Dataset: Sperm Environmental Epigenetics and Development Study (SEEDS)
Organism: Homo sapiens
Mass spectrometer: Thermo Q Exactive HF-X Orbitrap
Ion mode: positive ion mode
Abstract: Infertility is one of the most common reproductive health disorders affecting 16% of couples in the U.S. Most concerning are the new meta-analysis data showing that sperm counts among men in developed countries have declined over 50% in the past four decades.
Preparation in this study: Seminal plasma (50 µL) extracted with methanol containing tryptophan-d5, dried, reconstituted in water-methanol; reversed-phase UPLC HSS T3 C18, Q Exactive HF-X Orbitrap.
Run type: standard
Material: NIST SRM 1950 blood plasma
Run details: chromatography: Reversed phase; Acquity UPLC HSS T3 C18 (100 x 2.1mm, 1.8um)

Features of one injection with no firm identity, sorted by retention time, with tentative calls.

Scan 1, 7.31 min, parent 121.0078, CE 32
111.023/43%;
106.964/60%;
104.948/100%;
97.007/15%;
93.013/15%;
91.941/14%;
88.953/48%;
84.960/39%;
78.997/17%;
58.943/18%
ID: Likely inorganic or metal-containing ion. The spectrum may be mixed.

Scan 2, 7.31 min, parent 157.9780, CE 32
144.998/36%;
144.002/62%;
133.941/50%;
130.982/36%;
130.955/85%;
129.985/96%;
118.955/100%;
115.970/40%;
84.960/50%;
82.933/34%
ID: Likely inorganic or metal-containing ion. The spectrum may be mixed.

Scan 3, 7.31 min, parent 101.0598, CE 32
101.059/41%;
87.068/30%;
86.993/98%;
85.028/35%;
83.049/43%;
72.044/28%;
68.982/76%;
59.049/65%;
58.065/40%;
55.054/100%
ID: Mass differences fit H2O to 83.049, C2H2O to 59.049, CH2O2 to 55.054. Main product ions: 85.028 C4H5O2+, 83.049 C5H7O+, 59.049 C3H7O+, 55.054 C4H7+. [M+H]+ of C5H8O2; best candidate, uncertain: Acetylacetone, CC(=O)CC(C)=O. The spectrum may be mixed.

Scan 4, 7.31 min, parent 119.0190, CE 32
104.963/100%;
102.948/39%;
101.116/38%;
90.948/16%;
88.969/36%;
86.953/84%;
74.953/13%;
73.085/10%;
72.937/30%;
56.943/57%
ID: Likely inorganic or metal-containing ion. The spectrum may be mixed.

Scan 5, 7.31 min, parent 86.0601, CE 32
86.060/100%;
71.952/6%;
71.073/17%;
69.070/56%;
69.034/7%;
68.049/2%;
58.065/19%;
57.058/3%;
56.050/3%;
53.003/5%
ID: Mass differences fit CO to 58.065. Peaks explained: 69.034 C4H5O+, 68.049 C4H6N+, 58.065 C3H8N+, 56.050 C3H6N+. Composition C4H8NO+; not identified further. Possibly formed in the source. The spectrum may be mixed.

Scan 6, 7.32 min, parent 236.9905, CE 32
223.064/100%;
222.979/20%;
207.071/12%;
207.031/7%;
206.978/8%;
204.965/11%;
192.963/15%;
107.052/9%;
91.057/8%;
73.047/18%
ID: Likely siloxane background ion. The spectrum may be mixed.

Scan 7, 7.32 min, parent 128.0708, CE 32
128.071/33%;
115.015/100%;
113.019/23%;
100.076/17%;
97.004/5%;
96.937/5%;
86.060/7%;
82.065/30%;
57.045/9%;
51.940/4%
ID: Mass differences fit CH2O2 to 82.065. Composition C6H10NO2+; not identified further. This scan alone may not settle the call. Some main peaks are unassigned, so the spectrum may be mixed. The spectrum may be mixed.

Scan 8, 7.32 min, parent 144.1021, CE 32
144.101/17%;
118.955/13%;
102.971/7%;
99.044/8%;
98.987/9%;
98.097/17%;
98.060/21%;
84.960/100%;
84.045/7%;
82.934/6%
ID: Main product ions: 99.044 C5H7O2+, 98.097 C6H12N+, 98.060 C5H8NO+, 84.045 C4H6NO+. Composition C7H14NO2+; not identified further. Some main peaks are unassigned, so the spectrum may be mixed. The spectrum may be mixed.

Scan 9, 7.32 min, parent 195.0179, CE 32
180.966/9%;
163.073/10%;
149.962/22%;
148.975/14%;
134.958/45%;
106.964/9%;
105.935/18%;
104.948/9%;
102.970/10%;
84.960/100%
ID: Likely inorganic or metal-containing ion. The spectrum may be mixed.

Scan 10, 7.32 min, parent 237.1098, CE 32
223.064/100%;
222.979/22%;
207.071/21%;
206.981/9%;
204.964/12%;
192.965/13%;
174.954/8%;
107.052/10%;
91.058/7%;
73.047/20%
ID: Likely siloxane background ion. The spectrum may be mixed.

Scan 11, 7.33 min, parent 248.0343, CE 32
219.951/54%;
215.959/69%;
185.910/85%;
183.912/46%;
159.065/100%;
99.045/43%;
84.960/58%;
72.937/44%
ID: Likely inorganic or metal-containing ion.

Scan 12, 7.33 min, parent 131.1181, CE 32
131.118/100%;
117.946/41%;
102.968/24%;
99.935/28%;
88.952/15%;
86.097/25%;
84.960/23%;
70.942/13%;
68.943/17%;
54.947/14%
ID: Likely inorganic or metal-containing ion. The spectrum may be mixed.

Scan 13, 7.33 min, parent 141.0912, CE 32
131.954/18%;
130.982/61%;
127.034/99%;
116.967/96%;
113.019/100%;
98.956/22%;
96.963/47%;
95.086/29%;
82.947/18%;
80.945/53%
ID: Composition C8H13O2+; not identified further. Possibly formed in the source. Some main peaks are unassigned, so the spectrum may be mixed. The spectrum may be mixed.

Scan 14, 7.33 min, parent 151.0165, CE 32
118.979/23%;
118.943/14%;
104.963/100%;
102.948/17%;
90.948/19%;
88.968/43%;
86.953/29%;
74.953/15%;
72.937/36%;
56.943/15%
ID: Likely inorganic or metal-containing ion. The spectrum may be mixed.

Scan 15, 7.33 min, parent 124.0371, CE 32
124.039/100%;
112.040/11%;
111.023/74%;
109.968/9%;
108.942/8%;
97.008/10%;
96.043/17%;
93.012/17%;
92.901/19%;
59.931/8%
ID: No confident match or formula. The spectrum may be mixed.
